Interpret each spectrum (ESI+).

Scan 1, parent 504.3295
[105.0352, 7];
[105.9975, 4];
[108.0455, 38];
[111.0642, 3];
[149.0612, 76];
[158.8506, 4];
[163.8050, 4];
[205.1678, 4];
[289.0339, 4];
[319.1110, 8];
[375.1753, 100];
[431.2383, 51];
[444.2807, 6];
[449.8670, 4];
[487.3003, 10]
Candidate ion formulas, none certain: C29H47NO4P+ (83% of fragment height). If C29H47NO4P+: fragment formulas: 487.3003 C29H44O4P+, 431.2383 C25H36O4P+, 375.1753 C21H28O4P+, 319.1110 C17H20O4P+, 108.0455 C6H6NO+, 105.0352 C7H5O+. Retention time: 1672 s.

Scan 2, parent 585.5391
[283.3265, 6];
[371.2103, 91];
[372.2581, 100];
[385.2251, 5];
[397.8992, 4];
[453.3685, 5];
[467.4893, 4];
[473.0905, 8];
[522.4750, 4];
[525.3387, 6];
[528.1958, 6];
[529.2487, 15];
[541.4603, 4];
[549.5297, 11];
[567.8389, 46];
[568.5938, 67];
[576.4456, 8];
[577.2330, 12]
Composition C36H70N2NaO2+; not identified further. This ion alone may not settle the call. Much of the strong signal is not assigned to this ion. Retention time: 1675 s.

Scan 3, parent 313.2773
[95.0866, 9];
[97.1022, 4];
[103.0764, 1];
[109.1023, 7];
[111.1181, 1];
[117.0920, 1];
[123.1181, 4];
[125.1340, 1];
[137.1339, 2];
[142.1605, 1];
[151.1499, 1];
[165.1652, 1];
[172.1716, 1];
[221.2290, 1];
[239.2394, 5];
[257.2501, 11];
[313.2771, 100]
Probably MG 16:0, C19H38O4, as [M+H-H2O]+. Confidence 0.74. Retention time: 1675 s.
Peak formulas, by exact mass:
  313.2771 precursor
  257.2501 C16H33O2+ (C3H4O lost)
  239.2394 C16H31O+ (C3H6O2 lost)
  221.2290 C16H29+ (C3H8O3 lost)
  165.1652 C12H21+ (C7H16O3 lost)
  151.1499 C11H19+ (C8H18O3 lost)
  137.1339 C10H17+ (C9H20O3 lost)
  125.1340 C9H17+ (C10H20O3 lost)
  123.1181 C9H15+ (C10H22O3 lost)
  117.0920 C6H13O2+ (C13H24O lost)
  111.1181 C8H15+
  109.1023 C8H13+
  103.0764 C5H11O2+
  97.1022 C7H13+
  95.0866 C7H11+

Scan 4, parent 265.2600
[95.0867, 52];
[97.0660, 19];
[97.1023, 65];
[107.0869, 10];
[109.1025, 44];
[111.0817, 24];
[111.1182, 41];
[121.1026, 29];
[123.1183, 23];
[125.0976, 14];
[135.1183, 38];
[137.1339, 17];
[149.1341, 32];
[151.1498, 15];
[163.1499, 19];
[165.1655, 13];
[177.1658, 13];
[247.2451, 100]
No confident match or formula. Retention time: 1685 s.

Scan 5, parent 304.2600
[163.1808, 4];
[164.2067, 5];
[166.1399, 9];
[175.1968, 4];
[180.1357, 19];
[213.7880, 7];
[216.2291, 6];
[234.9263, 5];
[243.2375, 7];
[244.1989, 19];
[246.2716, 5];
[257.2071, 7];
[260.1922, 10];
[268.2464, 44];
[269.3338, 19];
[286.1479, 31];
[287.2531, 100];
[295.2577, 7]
Ion formula probably C18H35NNaO+. This ion alone may not settle the call. Retention time: 1692 s.

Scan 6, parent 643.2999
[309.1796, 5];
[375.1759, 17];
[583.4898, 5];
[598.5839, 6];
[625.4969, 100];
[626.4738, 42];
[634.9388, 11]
Composition C33H50NaO7P2+; not identified further. This ion alone may not settle the call. Retention time: 1707 s.

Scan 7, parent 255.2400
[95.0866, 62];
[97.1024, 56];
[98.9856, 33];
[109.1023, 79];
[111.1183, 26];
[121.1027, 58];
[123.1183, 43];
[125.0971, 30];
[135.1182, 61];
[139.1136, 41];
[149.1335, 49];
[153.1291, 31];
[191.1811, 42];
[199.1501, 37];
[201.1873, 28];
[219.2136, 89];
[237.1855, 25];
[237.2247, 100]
Unknown. Retention time: 1708 s.

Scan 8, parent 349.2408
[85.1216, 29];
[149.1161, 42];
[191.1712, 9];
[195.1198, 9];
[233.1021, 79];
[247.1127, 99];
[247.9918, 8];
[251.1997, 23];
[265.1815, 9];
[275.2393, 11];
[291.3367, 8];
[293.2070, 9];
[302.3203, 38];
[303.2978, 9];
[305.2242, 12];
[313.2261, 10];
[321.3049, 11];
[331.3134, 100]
Composition C21H33O4+; not identified further. A better scan would help confirm this. Much of the strong signal is not assigned to this ion. Retention time: 1713 s.

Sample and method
Source: Mus musculus
Mass spectrometer: LTQ Orbitrap Velos
Preparation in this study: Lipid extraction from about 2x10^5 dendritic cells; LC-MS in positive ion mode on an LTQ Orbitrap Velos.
Sample metadata: material: dendritic cells; method: lipidomics, positive mode, LTQ Orbitrap Velos; time: 8 h; treatment: mock inoculum
Title: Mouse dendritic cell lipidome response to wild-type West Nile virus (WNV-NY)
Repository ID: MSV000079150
